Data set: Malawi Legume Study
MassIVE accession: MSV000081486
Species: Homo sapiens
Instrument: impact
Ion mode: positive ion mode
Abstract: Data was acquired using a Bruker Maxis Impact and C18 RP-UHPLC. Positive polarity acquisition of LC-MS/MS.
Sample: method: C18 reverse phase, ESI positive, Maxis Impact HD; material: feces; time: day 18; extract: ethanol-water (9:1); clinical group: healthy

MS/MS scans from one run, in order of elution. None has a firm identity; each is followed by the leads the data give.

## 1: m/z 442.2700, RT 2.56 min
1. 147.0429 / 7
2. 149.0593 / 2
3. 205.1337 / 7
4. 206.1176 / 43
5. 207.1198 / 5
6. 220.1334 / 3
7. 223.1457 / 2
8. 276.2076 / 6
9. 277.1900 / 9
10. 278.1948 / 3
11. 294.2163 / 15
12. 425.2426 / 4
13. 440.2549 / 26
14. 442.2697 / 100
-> C25H36N3O4+; most likely C25H35N3O4 as [M+H]+. No structure assigned.
Peaks:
  149.0593 C9H9O2+
  205.1337 C12H17N2O+
  206.1176 C12H16NO2+
  220.1334 C13H18NO2+
  223.1457 C12H19N2O2+
  276.2076 C16H26N3O+ loss of C9H10O3
  277.1900 C16H25N2O2+ loss of C9H11NO2
  294.2163 C16H28N3O2+ loss of C9H8O2
  425.2426 C25H33N2O4+ loss of NH3
  442.2697 C25H36N3O4+ precursor
Ranked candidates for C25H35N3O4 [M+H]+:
  NCCCCN(CCCNC(=O)CCc1ccc(O)cc1)C(=O)CCc1ccc(O)cc1 (in silico) 11%
  O=C(CCc1ccc(O)cc1)NCCCCNCCCNC(=O)CCc1ccc(O)cc1 (in silico) 5%
  other 84%

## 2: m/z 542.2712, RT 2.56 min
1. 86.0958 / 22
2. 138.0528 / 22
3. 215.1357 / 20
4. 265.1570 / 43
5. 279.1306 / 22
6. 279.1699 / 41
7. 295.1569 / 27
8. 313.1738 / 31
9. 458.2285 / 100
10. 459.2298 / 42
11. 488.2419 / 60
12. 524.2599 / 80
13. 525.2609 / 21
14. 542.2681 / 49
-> Neutral losses: H2O to 524.2599, 3 H2O to 488.2419. By mass alone: 86.0958 C5H12N+.

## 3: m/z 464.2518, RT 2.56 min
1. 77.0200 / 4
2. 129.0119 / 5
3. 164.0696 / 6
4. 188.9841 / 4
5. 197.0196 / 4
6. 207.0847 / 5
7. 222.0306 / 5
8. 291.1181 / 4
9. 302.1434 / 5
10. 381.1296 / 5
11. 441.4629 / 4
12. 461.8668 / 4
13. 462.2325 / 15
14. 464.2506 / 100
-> The ion is C25H35N3NaO4+. This ion alone may not settle the call.

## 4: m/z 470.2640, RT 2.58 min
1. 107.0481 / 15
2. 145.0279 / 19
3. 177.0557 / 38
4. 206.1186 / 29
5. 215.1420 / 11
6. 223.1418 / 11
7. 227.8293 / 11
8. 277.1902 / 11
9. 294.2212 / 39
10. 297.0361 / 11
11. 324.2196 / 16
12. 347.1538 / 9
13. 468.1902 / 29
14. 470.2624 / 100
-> C26H36N3O5+; most likely C26H35N3O5 as [M+H]+. No structure assigned. A better scan would help confirm this.
Peaks:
  145.0279 C9H5O2+
  177.0557 C10H9O3+
  206.1186 C12H16NO2+
  277.1902 C16H25N2O2+ loss of C10H11NO3
  294.2212 C21H28N+ loss of C5H8N2O5
  470.2624 C26H36N3O5+ precursor

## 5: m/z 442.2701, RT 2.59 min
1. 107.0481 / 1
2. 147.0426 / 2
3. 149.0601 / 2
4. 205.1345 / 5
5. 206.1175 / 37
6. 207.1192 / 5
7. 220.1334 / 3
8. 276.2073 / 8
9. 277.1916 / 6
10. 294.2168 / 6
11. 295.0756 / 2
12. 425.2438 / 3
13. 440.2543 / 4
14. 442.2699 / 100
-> C25H36N3O4+; most likely C25H35N3O4 as [M+H]+. No structure assigned. Likely class: Phenols.
Peaks:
  149.0601 C9H9O2+
  205.1345 C12H17N2O+
  206.1175 C12H16NO2+
  220.1334 C13H18NO2+
  276.2073 C16H26N3O+ loss of C9H10O3
  277.1916 C16H25N2O2+ loss of C9H11NO2
  294.2168 C16H28N3O2+ loss of C9H8O2
  425.2438 C25H33N2O4+ loss of NH3
  442.2699 C25H36N3O4+ precursor
Ranked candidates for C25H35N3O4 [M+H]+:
  NCCCCN(CCCNC(=O)CCc1ccc(O)cc1)C(=O)CCc1ccc(O)cc1 (in silico) 11%
  O=C(CCc1ccc(O)cc1)NCCCCNCCCNC(=O)CCc1ccc(O)cc1 (in silico) 5%
  other 84%

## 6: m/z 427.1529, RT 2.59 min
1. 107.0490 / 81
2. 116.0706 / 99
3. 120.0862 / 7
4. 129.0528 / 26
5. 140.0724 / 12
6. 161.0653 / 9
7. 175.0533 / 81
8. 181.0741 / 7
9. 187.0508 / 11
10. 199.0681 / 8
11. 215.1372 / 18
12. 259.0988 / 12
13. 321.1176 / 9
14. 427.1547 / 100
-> By mass alone: 116.0706 C5H10NO2+.

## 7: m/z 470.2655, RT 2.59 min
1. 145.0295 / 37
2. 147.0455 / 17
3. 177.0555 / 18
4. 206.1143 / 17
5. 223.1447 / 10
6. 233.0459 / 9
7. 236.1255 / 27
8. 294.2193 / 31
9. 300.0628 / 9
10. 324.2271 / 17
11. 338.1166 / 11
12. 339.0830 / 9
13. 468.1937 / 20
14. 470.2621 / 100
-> C26H36N3O5+; most likely C26H35N3O5 as [M+H]+. No structure assigned. A better scan would help confirm this.
Peaks:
  145.0295 C9H5O2+
  177.0555 C10H9O3+
  206.1143 C7H16N3O4+
  223.1447 C12H19N2O2+
  233.0459 C12H9O5+
  236.1255 C8H18N3O5+
  300.0628 C14H10N3O5+ loss of C12H26
  324.2271 C17H30N3O3+ loss of C9H6O2
  470.2621 C26H36N3O5+ precursor

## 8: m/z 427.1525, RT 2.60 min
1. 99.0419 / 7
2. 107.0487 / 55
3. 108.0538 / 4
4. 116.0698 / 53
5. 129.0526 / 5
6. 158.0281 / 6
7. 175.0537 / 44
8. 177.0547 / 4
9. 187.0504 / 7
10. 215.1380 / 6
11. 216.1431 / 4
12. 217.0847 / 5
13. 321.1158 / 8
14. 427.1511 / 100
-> Formula candidates: C19H27N2O7S+ 0.14. By mass alone: 116.0698 C5H10NO2+.

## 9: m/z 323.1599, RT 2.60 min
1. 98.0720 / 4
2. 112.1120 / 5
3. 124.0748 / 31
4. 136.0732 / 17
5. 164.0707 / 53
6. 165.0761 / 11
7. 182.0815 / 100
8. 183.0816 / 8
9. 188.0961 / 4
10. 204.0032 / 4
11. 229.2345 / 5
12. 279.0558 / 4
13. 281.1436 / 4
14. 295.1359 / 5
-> Best ion formula, uncertain: C16H23N2O5+.
Peaks:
  112.1120 C7H14N+
  124.0748 C7H10NO+ loss of C9H13NO4
  164.0707 C9H10NO2+ loss of C7H13NO3
  182.0815 C9H12NO3+ loss of C7H11NO2
  183.0816 C13H11O+ loss of C3H12N2O4

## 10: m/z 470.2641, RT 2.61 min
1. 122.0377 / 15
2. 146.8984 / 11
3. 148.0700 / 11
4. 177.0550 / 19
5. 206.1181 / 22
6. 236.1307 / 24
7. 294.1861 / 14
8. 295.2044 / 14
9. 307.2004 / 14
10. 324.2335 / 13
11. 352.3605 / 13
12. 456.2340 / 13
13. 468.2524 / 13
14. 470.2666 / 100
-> Best ion formula, uncertain: C26H36N3O5+. A better scan would help confirm this.

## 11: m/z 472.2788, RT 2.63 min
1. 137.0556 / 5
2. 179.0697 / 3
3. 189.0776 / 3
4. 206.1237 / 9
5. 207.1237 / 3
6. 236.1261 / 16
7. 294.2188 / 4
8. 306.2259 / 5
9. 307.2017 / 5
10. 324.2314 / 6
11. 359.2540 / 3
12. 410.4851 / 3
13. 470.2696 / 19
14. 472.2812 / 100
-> Best ion formula, uncertain: C26H38N3O5+. A better scan would help confirm this.

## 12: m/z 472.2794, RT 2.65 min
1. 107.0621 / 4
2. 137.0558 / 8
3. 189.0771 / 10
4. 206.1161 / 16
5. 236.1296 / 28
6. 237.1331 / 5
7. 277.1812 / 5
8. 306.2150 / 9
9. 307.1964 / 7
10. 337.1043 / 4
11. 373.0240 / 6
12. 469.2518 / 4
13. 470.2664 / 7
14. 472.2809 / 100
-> Best ion formula, uncertain: C26H38N3O5+. A better scan would help confirm this.
Peaks:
  137.0558 C3H9N2O4+
  189.0771 C8H13O5+
  206.1161 C12H16NO2+
  236.1296 C13H18NO3+
  277.1812 C17H25O3+ loss of C9H13N3O2
  472.2809 C26H38N3O5+ precursor

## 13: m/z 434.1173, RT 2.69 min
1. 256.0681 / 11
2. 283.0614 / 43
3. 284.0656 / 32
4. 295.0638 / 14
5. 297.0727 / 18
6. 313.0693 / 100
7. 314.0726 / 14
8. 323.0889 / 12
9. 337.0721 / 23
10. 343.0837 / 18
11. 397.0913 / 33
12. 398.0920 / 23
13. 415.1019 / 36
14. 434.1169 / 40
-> Likely metal adduct ion.

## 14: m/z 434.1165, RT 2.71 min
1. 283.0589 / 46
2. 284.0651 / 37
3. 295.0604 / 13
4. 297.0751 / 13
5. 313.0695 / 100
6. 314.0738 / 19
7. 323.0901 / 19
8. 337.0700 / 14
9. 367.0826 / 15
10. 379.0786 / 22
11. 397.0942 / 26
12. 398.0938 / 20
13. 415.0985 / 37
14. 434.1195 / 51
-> Likely metal adduct ion.

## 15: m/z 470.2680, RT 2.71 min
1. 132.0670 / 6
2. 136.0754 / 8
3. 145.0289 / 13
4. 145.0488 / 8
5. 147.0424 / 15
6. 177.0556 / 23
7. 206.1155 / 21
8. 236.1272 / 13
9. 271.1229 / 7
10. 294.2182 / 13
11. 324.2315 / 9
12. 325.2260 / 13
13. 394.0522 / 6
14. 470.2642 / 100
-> Best ion formula, uncertain: C26H36N3O5+. A better scan would help confirm this.
Peaks:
  136.0754 C8H10NO+
  145.0289 C9H5O2+
  145.0488 C6H9O4+
  177.0556 C10H9O3+
  236.1272 C13H18NO3+
  294.2182 C16H28N3O2+ loss of C10H8O3
  324.2315 C22H30NO+ loss of C4H6N2O4
  325.2260 C21H29N2O+ loss of C5H7NO4
  470.2642 C26H36N3O5+ precursor

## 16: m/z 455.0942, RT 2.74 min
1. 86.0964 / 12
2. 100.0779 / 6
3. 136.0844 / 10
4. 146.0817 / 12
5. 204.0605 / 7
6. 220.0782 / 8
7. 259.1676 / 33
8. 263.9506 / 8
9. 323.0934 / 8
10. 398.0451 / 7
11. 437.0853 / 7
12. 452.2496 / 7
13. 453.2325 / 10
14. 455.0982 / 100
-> Formula candidates: C19H23N2O7S2+ 0.20. Neutral losses: H2O to 437.0853. By mass alone: 146.0817 C6H12NO3+, 86.0964 C5H12N+.

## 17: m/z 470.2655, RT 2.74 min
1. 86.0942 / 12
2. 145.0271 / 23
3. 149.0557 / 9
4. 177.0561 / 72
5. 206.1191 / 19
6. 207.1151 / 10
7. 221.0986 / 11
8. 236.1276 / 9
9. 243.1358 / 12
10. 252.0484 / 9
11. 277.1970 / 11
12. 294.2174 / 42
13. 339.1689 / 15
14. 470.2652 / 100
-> Best ion formula, uncertain: C26H36N3O5+.
Peaks:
  149.0557 C4H9N2O4+
  177.0561 C10H9O3+
  206.1191 C12H16NO2+
  236.1276 C13H18NO3+
  243.1358 C11H19N2O4+
  277.1970 C21H25+ loss of C5H11N3O5
  294.2174 C16H28N3O2+ loss of C10H8O3
  339.1689 C20H23N2O3+ loss of C6H13NO2
  470.2652 C26H36N3O5+ precursor

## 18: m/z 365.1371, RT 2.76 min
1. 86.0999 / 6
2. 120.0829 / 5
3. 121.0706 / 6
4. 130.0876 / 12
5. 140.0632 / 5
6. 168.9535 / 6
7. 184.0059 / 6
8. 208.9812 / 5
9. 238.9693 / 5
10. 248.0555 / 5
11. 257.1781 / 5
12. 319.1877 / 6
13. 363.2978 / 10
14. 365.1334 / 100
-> The ion is C20H22NaO5+. This ion alone may not settle the call.

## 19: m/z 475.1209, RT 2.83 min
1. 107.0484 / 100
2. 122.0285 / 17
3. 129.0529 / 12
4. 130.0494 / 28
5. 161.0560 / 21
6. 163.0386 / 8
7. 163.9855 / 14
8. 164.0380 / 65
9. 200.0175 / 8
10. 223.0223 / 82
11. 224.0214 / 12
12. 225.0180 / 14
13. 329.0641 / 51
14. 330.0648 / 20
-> Neutral losses: C6H10O4 to 329.0641.

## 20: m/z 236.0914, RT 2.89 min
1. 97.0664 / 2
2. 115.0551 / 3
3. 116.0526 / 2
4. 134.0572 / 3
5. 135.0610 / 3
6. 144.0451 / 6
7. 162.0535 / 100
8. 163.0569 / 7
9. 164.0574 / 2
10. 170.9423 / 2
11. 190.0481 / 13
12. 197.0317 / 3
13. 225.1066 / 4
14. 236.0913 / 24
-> The ion is C12H14NO4+. A better scan would help confirm this.

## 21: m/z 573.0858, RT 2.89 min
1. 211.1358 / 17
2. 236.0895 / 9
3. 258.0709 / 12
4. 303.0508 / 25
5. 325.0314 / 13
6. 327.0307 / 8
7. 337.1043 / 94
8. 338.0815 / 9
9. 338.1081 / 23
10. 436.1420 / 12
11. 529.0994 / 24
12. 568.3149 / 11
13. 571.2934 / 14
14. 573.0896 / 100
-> Best ion formula, uncertain: C24H22NaO15+. Likely class: Flavonoids.
Peaks:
  303.0508 C15H11O7+
  325.0314 C15H10NaO7+
  327.0307 C11H12NaO10+
  337.1043 C18H18NaO5+
  529.0994 C23H22NaO13+ loss of CO2
  573.0896 C24H22NaO15+ precursor

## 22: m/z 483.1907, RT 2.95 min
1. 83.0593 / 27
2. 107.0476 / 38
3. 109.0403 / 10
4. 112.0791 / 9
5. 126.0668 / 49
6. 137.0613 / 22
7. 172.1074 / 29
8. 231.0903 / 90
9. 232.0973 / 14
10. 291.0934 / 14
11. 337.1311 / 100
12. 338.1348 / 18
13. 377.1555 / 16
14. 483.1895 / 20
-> Neutral losses: C6H10O4 to 337.1311.

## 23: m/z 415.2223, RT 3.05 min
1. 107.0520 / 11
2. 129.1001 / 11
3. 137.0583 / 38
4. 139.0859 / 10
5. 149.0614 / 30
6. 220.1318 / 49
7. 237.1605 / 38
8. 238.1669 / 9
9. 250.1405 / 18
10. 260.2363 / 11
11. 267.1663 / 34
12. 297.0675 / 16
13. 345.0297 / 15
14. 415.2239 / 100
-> Best ion formula, uncertain: C23H31N2O5+.

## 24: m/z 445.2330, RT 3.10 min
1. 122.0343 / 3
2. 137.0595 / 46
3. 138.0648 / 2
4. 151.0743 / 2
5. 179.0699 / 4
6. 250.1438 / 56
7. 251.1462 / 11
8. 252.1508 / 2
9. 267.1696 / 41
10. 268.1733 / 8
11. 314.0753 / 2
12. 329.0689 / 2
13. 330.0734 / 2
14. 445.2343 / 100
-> [M+H]+ of C24H32N2O6; best candidate, uncertain: JBIR-94, COc1cc(CCC(=O)NCCCCNC(=O)CCc2ccc(O)c(OC)c2)ccc1O. Likely class: Phenols.
Peaks:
  137.0595 C8H9O2+
  151.0743 C9H11O2+
  179.0699 C10H11O3+
  250.1438 C14H20NO3+ loss of C10H13NO3
  267.1696 C14H23N2O3+ loss of C10H10O3
  445.2343 C24H33N2O6+ precursor
Ranked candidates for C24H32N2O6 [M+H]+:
  JBIR-94, COc1cc(CCC(=O)NCCCCNC(=O)CCc2ccc(O)c(OC)c2)ccc1O 65%
  other 35%

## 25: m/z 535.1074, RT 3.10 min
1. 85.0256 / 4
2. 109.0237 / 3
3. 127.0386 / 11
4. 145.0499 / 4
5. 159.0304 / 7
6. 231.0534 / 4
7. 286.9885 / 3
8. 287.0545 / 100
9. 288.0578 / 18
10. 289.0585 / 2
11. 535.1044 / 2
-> [M+H]+ of C24H22O14; a weak lead is UNII-Y21Y84KXUM, O=C(O)CC(=O)OCC1OC(Oc2c(-c3ccc(O)cc3)oc3cc(O)cc(O)c3c2=O)C(O)C(O)C1O or something close to it. Likely class: Flavonoids.
Peaks:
  127.0386 C6H7O3+
  287.0545 C15H11O6+
  535.1044 C24H23O14+ precursor
Ranked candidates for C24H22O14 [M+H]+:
  UNII-Y21Y84KXUM, O=C(O)CC(=O)OCC1OC(Oc2c(-c3ccc(O)cc3)oc3cc(O)cc(O)c3c2=O)C(O)C(O)C1O 65%
  other 35%

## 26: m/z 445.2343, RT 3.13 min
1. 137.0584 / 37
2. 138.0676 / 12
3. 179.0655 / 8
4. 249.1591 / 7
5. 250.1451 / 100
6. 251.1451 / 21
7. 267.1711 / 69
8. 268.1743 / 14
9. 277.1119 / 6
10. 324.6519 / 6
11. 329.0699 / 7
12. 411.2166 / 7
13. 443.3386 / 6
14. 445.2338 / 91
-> Best ion formula, uncertain: C24H33N2O6+.
Peaks:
  179.0655 C5H11N2O5+
  249.1591 C14H21N2O2+ loss of C10H12O4
  250.1451 C14H20NO3+ loss of C10H13NO3
  251.1451 C18H19O+ loss of C6H14N2O5
  267.1711 C14H23N2O3+ loss of C10H10O3
  445.2338 C24H33N2O6+ precursor
Ranked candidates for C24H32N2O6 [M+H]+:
  JBIR-94, COc1cc(CCC(=O)NCCCCNC(=O)CCc2ccc(O)c(OC)c2)ccc1O 39%
  other 61%

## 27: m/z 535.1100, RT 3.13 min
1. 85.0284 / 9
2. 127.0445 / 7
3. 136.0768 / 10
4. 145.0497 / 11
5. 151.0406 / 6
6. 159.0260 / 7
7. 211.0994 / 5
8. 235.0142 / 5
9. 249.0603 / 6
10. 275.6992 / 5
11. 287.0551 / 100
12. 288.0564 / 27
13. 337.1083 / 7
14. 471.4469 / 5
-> C24H23O14+; most likely C24H22O14 as [M+H]+. No structure assigned. Likely class: Flavonoids.
Peaks:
  85.0284 C4H5O2+
  145.0497 C6H9O4+
  249.0603 C9H13O8+
  287.0551 C15H11O6+
  337.1083 C20H17O5+ loss of C4H6O9
Ranked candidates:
  Luteolin 7-O-(6''-malonylglucoside), O=C(O)CC(=O)OCC1OC(Oc2cc(O)c3c(=O)cc(-c4ccc(O)c(O)c4)oc3c2)C(O)C(O)C1O as [M+H]+ 7%
  O=C(O)CC(=O)OCC1OC(Oc2cc3c(O)cc(O)cc3[o+]c2-c2ccc(O)c(O)c2)C(O)C(O)C1O as [M]+ 4%
  other 89%

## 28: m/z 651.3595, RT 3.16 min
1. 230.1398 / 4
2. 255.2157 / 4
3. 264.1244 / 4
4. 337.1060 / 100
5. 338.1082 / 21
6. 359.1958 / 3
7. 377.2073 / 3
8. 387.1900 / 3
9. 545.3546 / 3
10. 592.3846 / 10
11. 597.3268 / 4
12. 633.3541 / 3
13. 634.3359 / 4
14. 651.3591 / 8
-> C32H51N4O10+; most likely C32H50N4O10 as [M+H]+. No structure assigned. A better scan would help confirm this.
Peaks:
  230.1398 C11H20NO4+
  651.3591 C32H51N4O10+ precursor
Ranked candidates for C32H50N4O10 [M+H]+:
  CC(C)CC(NC(=O)C(Cc1ccccc1)NCC(=O)C(O)C(O)C(O)CO)C(=O)NC(CC(C)C)C(=O)N1CCCC1C(=O)O (in silico) 14%
  other 86%

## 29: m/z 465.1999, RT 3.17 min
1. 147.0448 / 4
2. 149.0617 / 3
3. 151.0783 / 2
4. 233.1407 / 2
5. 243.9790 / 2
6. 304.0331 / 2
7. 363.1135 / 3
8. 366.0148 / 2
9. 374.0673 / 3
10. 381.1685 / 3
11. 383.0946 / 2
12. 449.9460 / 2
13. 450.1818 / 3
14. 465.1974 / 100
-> The ion is C24H30N2NaO6+. This ion alone may not settle the call.
